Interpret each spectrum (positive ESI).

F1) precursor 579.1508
184.1118 : 5
226.0262 : 5
241.0550 : 6 C7H13O9+
258.1219 : 5
301.0060 : 13
301.0706 : 100 C16H13O6+
302.0352 : 8
303.0465 : 11
303.0913 : 5
446.1739 : 5
ID: Best ion formula, uncertain: C30H27O12+. tR 2.6 min.

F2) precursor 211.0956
118.0611 : 16
123.0368 : 12
130.0680 : 15
135.0531 : 11
165.0556 : 100 C9H9O3+ (loss of C2H6O)
165.0902 : 22 C10H13O2+ (loss of CH2O2)
166.0414 : 21
166.0600 : 17
193.0676 : 12
205.0488 : 12
ID: Best ion formula, uncertain: C11H15O4+. tR 3.0 min.
Ranked candidates for C11H14O4 [M+H]+: 11% Ethyl 2,4-dihydroxy-3,6-dimethylbenzoate, CCOC(=O)c1c(C)cc(O)c(C)c1O; 89% none of these

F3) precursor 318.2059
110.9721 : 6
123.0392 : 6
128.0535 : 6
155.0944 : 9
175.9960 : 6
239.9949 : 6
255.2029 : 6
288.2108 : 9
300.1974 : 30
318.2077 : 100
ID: Best ion formula, uncertain: C19H28NO3+. tR 2.9 min.

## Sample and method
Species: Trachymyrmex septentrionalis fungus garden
MS platform: maXis
Study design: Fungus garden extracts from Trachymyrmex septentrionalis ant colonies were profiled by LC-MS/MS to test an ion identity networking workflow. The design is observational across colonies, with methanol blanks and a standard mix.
Latitude and longitude as deposited: 34.92 N, 79.35 W
Extract: dichloromethane-methanol 2:1
Method: reverse phase C18, ESI positive, maXis Q-TOF
Material: fungus garden
Data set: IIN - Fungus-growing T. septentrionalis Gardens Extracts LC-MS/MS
